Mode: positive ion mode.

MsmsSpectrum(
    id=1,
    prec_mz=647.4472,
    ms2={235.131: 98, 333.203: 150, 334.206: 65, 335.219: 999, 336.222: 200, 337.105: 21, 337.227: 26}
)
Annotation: Tentative composition C36H64NaO8+. It comes off at 4.1 min.
Peak formulas, by exact mass: 235.131 C12H20NaO3+; 333.203 C18H30NaO4+; 335.219 C18H32NaO4+

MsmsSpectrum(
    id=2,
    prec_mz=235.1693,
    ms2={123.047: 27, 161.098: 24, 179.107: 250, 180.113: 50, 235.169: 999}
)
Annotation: Tentatively 3,5-Ditert-butyl-4-hydroxybenzaldehyde, CC(C)(C)c1cc(C=O)cc(C(C)(C)C)c1O (C15H22O2, [M+H]+). A better scan would help confirm this. It comes off at 5.3 min.
Chance of each structure for C15H22O2 [M+H]+: 3,5-Ditert-butyl-4-hydroxybenzaldehyde, CC(C)(C)c1cc(C=O)cc(C(C)(C)C)c1O: 0.68; 3,5-Di-tert-butylsalicylaldehyde, CC(C)(C)c1cc(C=O)c(O)c(C(C)(C)C)c1: 0.17; something else: 0.15
Peak formulas, by exact mass: 179.107 C11H15O2+; 235.169 C15H23O2+ precursor

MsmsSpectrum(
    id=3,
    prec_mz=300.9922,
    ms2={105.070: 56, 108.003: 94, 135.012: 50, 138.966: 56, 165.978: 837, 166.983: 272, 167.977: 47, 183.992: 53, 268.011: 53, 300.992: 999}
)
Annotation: Ranked ion formulas (unconfirmed): C10H6FN2O6S+ (score 0.74, explains 74%). The first would be C10H5FN2O6S as [M+H]+. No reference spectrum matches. It comes off at 5.9 min.

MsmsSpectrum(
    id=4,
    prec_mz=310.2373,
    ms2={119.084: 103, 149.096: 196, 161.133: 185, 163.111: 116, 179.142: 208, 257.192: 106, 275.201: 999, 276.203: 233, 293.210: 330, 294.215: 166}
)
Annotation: Ion C18H32NO3+, likely [M+NH4]+ of C18H28O3; structure open. It comes off at 6.2 min.
Chance of each structure for C18H28O3 [M+NH4]+: FA 18:4+1O, CCC=CCC1C(=O)C=CC1CCCCCCCC(=O)O: 0.11; something else: 0.89
Peak formulas, by exact mass: 149.096 C10H13O+; 161.133 C12H17+; 163.111 C11H15O+; 275.201 C18H27O2+; 293.210 C18H29O3+

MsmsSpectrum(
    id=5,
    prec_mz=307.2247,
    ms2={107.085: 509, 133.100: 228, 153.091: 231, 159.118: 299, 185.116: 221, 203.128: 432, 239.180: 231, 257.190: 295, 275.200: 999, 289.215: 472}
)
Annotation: Ion formula C19H31O3+; adduct and structure open. A better scan would help confirm this. It comes off at 6.7 min.
Peak formulas, by exact mass: 107.085 C8H11+; 133.100 C10H13+; 153.091 C9H13O2+; 159.118 C12H15+; 185.116 C10H17O3+; 239.180 C18H23+; 257.190 C18H25O+; 275.200 C18H27O2+; 289.215 C19H29O2+

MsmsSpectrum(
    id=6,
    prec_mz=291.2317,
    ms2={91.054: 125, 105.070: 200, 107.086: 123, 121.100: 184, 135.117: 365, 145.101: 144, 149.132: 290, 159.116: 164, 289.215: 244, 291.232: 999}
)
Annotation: Tentative composition C19H31O2+. It comes off at 6.8 min.
Peak formulas, by exact mass: 91.054 C7H7+; 105.070 C8H9+; 107.086 C8H11+; 135.117 C10H15+; 145.101 C11H13+; 149.132 C11H17+; 159.116 C12H15+; 291.232 C19H31O2+ precursor

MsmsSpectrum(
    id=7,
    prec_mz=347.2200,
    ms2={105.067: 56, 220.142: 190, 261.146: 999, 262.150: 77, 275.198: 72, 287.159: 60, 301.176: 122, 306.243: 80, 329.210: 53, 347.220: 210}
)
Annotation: Losses from the precursor: C2H6O to 301.176. Ranked ion formulas (unconfirmed): C19H32NaO4+ (score 0.36, explains 71%). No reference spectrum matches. It comes off at 6.8 min.

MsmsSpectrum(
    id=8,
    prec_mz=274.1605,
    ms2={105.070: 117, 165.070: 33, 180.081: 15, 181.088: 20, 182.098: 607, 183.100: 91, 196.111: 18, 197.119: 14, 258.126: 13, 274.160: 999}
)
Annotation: Ion formula C20H20N+; adduct and structure open. It comes off at 6.9 min.

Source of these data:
Sample origin: Cyanobacteria
Acquired on: maXis
Dataset: Cyanobacteria Plate 32 33 34
Repository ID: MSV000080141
